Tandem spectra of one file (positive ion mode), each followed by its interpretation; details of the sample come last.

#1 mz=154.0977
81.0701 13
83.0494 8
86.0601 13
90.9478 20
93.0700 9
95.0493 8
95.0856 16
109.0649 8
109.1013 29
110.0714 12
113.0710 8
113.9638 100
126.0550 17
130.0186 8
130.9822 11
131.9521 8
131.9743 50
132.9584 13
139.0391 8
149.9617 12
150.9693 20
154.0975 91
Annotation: Likely formula C7H11N3O ([M+H]+, ion C7H12N3O+). Much of the strong signal is not assigned to this ion. Elutes at 0.5 min.

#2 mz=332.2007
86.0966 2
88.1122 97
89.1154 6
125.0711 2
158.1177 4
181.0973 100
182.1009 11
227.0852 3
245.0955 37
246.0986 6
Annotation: Ranked ion formulas (unconfirmed): C15H30N3O3S+, score 0.67. Top candidate: [M+H]+ of C15H29N3O3S. Under C15H30N3O3S+: peaks explained: 245.0955 C10H17N2O3S+, 181.0973 C9H13N2O2+, 158.1177 C8H16NO2+, 88.1122 C5H14N+. Elutes at 0.5 min.

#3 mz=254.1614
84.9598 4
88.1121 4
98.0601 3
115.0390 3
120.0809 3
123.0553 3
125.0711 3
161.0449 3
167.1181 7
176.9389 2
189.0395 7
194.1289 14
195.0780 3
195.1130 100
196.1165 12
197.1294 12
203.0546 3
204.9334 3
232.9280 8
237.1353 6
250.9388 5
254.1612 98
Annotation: [M+H]+ of C11H19N5O2; a weak lead is Verpacamide A, NC(N)=NCCCC1NC(=O)C2CCCN2C1=O or something close to it. (p = 0.55). Elutes at 0.5 min.
Possible structures for C11H19N5O2 [M+H]+ (probability): Verpacamide A, NC(N)=NCCCC1NC(=O)C2CCCN2C1=O 55%; other 45%
Fragment ions: 167.1181: C9H15N2O+ (C2H5N3O lost); 194.1289: C10H16N3O+ (CH4N2O lost); 195.1130: C10H15N2O2+ (CH5N3 lost); 197.1294: C10H17N2O2+ (CH3N3 lost); 237.1353: C11H17N4O2+ (NH3 lost); 254.1612: C11H20N5O2+ precursor

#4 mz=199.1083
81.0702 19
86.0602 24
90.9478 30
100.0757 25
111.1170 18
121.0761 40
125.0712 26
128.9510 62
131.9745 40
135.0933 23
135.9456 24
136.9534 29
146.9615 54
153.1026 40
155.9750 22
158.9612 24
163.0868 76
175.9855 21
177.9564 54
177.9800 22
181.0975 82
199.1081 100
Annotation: Likely formula C9H14N2O3 ([M+H]+, ion C9H15N2O3+). Elutes at 0.5 min.

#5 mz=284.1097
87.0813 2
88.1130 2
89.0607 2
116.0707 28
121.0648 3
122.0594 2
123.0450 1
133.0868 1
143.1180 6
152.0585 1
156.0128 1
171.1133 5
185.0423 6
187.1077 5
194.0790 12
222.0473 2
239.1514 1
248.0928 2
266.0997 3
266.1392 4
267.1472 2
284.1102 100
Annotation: Likely formula C11H19NO6 ([M+Na]+, ion C11H19NNaO6+). This ion alone may not settle the call. (p = 0.81). Elutes at 0.6 min.
Fragment ions: 87.0813: C5H11O+; 88.1130: C5H14N+; 89.0607: C4H9O2+; 116.0707: C5H10NO2+; 121.0648: C8H9O+; 122.0594: C7H8NO+; 123.0450: C7H7O2+; 185.0423: C6H10NaO5+ (C5H9NO lost); 194.0790: C8H13NNaO3+ (C3H6O3 lost); 266.0997: C11H17NNaO5+ (H2O lost); 284.1102: C11H19NNaO6+ precursor

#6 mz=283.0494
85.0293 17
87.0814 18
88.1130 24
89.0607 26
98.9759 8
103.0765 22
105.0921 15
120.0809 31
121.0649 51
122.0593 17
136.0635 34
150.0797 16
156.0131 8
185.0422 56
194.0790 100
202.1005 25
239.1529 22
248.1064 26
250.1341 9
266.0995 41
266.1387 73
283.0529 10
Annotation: Low-mass fragments fit 120.0809 C8H10N+, 89.0607 C4H9O2+, 87.0814 C5H11O+, 85.0293 C4H5O2+. Possible markers: 120.0809 (phenylalanine immonium), 89.0607 (polyethylene glycol unit). Elutes at 0.6 min.

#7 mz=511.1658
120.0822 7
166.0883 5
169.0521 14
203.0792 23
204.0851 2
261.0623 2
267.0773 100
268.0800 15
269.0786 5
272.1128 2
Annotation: Ion formula probably C20H32N4NaO6S2+. (p = 0.88). Elutes at 0.6 min.
Fragment ions: 169.0521: C4H10N4NaS+; 203.0792: C9H12N2NaO2+

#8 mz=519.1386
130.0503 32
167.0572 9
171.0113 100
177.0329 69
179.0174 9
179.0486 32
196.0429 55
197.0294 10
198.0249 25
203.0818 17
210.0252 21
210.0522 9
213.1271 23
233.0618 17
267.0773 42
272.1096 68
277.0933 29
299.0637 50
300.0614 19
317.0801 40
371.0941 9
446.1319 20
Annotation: Likely formula C19H26N4O11S ([M+H]+, ion C19H27N4O11S+). A better scan would help confirm this. (p = 0.75). Elutes at 0.6 min.
Fragment ions: 130.0503: C5H8NO3+; 167.0572: C6H7N4O2+; 171.0113: C7H7O3S+; 196.0429: C9H10NO2S+; 197.0294: C5H9O8+; 198.0249: C4H8NO8+; 203.0818: C11H11N2O2+; 210.0252: C5H8NO8+; 210.0522: C8H8N3O4+; 213.1271: C15H17O+; 233.0618: C4H13N2O9+; 299.0637: C10H11N4O7+; 317.0801: C12H17N2O6S+

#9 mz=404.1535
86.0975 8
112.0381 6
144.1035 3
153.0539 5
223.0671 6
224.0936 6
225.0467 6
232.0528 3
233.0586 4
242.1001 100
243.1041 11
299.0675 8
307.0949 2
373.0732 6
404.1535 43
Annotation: [M+Na]+ of C15H27NO10; a weak lead is CC(C)(COC1OC(CO)C(O)C(O)C1O)C(O)C(=O)NCCC(=O)O or something close to it. This ion alone may not settle the call. (p = 0.53). Elutes at 0.6 min.
Fragment ions: 86.0975: C5H12N+; 153.0539: C8H9O3+; 242.1001: C9H17NNaO5+; 404.1535: C15H27NNaO10+ precursor

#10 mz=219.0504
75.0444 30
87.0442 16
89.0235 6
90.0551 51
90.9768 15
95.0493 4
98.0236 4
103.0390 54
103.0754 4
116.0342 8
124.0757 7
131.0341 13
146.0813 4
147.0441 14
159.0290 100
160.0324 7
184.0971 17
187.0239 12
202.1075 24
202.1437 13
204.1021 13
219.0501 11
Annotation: Likely formula C8H10O7 ([M+H]+, ion C8H11O7+). A better scan would help confirm this. (p = 0.72). Elutes at 0.8 min.
Fragment ions: 75.0444: C3H7O2+; 87.0442: C4H7O2+; 89.0235: C3H5O3+; 103.0390: C4H7O3+; 103.0754: C5H11O2+; 131.0341: C5H7O4+ (C3H4O3 lost); 159.0290: C6H7O5+ (C2H4O2 lost); 187.0239: C7H7O6+ (CH4O lost); 219.0501: C8H11O7+ precursor

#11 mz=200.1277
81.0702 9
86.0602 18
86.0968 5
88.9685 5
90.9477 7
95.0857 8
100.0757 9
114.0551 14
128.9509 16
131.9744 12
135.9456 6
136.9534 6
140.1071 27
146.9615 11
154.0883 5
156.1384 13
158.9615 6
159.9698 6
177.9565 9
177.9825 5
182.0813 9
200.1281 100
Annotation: Likely formula C10H17NO3 ([M+H]+, ion C10H18NO3+). Elutes at 0.8 min.

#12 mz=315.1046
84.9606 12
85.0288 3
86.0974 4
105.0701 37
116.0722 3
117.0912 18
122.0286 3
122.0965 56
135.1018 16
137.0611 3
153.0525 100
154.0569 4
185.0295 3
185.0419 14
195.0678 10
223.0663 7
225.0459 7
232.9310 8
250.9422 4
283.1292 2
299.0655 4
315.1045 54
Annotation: Ion formula probably C12H20NaO8+. (p = 0.57). Elutes at 0.8 min.
Fragment ions: 105.0701: C8H9+; 117.0912: C6H13O2+; 135.1018: C6H15O3+; 153.0525: C6H10NaO3+; 185.0419: C6H10NaO5+; 315.1045: C12H20NaO8+ precursor

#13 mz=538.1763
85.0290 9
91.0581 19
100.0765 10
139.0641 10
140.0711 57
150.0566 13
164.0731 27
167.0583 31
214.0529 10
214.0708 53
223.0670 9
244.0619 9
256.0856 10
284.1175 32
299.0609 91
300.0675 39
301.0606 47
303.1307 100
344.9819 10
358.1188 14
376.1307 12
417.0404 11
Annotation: Mass differences fit C12H20O10 to 214.0708. Low-mass fragments fit 140.0711 C7H10NO2+, 100.0765 C5H10NO+, 85.0290 C4H5O2+. Elutes at 0.8 min.

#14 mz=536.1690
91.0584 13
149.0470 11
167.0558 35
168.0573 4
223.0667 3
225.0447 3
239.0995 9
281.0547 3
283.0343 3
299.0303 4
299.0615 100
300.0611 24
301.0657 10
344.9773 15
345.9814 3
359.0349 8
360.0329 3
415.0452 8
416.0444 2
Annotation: Reads as siloxane background ion. (p = 0.95). Elutes at 0.9 min.

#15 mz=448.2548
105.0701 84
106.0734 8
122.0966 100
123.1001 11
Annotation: Low-mass fragments fit 122.0966 C8H12N+, 105.0701 C8H9+. Ranked ion formulas (unconfirmed): C21H38NO9+, score 0.66. Top candidate: [M+NH4]+ of C21H34O9. Elutes at 0.9 min.

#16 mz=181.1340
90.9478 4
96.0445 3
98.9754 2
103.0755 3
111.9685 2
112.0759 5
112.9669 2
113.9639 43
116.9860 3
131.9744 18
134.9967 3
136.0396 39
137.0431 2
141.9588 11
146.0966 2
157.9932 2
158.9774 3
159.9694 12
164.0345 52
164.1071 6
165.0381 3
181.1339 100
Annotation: Ion formula probably C10H17N2O+. The call may need more than this one scan. Much of the strong signal is not assigned to this ion. Elutes at 0.9 min.

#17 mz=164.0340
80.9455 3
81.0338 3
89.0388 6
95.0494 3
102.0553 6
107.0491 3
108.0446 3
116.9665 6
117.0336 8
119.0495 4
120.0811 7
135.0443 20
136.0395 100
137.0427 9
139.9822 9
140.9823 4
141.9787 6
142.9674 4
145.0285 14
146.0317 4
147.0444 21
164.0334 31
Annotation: Composition C8H6NO3+; not identified further. A better scan would help confirm this. (p = 0.95). Elutes at 1.2 min.
Possible structures for C8H5NO3 [M+H]+ (probability): 6-hydroxy-1,3-benzoxazole-2-carbaldehyde, O=Cc1nc2ccc(O)cc2o1 20%; 5-hydroxy-1,3-benzoxazole-2-carbaldehyde, O=Cc1nc2cc(O)ccc2o1 10%; other 70%
Fragment ions: 89.0388: C7H5+ (CHNO3 lost); 136.0395: C7H6NO2+ (CO lost); 164.0334: C8H6NO3+ precursor

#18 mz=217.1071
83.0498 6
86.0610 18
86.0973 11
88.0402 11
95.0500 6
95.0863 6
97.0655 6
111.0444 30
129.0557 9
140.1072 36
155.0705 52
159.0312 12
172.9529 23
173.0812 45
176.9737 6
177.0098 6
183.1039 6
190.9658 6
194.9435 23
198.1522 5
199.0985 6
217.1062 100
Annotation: Low-mass fragments fit 129.0557 C6H9O3+, 111.0444 C6H7O2+, 97.0655 C6H9O+, 95.0863 C7H11+, 95.0500 C6H7O+, 86.0973 C5H12N+, 86.0610 C4H8NO+, 83.0498 C5H7O+. Possible markers: 86.0973 (leucine or isoleucine immonium). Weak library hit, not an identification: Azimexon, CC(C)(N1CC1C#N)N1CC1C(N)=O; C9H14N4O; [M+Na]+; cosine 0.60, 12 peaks. Elutes at 1.3 min.

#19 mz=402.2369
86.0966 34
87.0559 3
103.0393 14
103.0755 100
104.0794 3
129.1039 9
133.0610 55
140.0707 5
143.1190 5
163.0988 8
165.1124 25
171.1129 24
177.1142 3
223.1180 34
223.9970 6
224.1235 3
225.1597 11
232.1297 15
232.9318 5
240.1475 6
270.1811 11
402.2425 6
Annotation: Likely formula C17H31N5O6 ([M+H]+, ion C17H32N5O6+). A better scan would help confirm this. (p = 0.72). Elutes at 1.4 min.
Possible structures for C17H31N5O6 [M+H]+ (probability): COC(=O)C(CCC(N)=O)NC(=O)C(CC(C)C)NC(=O)C(N)CCC(N)=O (in silico) 14%; other 86%
Fragment ions: 86.0966: C5H12N+; 103.0393: C4H7O3+; 103.0755: C5H11O2+; 133.0610: C4H9N2O3+; 140.0707: C7H10NO2+; 143.1190: C7H15N2O+; 163.0988: C8H11N4+; 165.1124: C7H17O4+; 171.1129: C8H15N2O2+; 225.1597: C12H21N2O2+; 232.1297: C9H18N3O4+; 270.1811: C13H24N3O3+

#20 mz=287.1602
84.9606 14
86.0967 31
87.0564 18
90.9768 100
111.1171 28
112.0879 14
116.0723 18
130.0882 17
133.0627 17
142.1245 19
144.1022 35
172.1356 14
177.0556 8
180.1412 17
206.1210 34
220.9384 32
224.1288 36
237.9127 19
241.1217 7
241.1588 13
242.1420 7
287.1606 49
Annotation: Ion formula probably C13H23N2O5+. The call may need more than this one scan. Much of the strong signal is not assigned to this ion. Elutes at 1.5 min.

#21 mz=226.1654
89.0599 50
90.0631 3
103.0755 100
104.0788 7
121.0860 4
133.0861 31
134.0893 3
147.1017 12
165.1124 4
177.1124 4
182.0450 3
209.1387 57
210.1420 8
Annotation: Likely COCCOCCOCCOCCO (C9H20O5, [M+NH4]+). Class: Organooxygen compounds. (p = 0.81). Elutes at 1.5 min.
Possible structures for C9H20O5 [M+NH4]+ (probability): COCCOCCOCCOCCO 81%; other 19%
Fragment ions: 89.0599: C4H9O2+; 103.0755: C5H11O2+ (piece *CCOCCOC); 133.0861: C6H13O3+ (C3H11NO2 lost); 147.1017: C7H15O3+ (piece *CCOCCOCCOC); 209.1387: C9H21O5+ (NH3 lost)

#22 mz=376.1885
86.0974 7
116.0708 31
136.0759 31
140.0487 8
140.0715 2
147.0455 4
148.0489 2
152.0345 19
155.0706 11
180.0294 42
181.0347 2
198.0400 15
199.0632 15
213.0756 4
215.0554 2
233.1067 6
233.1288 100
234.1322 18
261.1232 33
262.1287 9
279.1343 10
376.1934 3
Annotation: [M+H]+ of C19H25N3O5; a weak lead is Pro-Tyr-Pro, O=C(NC(Cc1ccc(O)cc1)C(=O)N1CCCC1C(=O)O)C1CCCN1 or something close to it. (p = 0.51). Elutes at 1.5 min.
Possible structures for C19H25N3O5 [M+H]+ (probability): Pro-Tyr-Pro, O=C(NC(Cc1ccc(O)cc1)C(=O)N1CCCC1C(=O)O)C1CCCN1 35%; Tyr-Pro-Pro, NC(Cc1ccc(O)cc1)C(=O)N1CCCC1C(=O)N1CCCC1C(=O)O 15%; other 50%
Fragment ions: 86.0974: C5H12N+; 116.0708: C5H10NO2+; 136.0759: C8H10NO+; 140.0487: C10H6N+; 152.0345: C7H6NO3+; 155.0706: C8H11O3+; 180.0294: C8H6NO4+; 198.0400: C8H8NO5+; 199.0632: C12H9NO2+•; 213.0756: C10H13O5+; 233.1067: C16H13N2+; 233.1288: C13H17N2O2+; 261.1232: C14H17N2O3+; 279.1343: C14H19N2O4+ (C5H7NO lost)

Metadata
Sample origin: Zea mays
MS platform: Q-Exactive
Preparation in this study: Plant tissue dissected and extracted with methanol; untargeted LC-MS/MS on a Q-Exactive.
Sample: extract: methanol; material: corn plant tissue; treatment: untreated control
Dataset: Corn-Bacillus Interaction V
Repository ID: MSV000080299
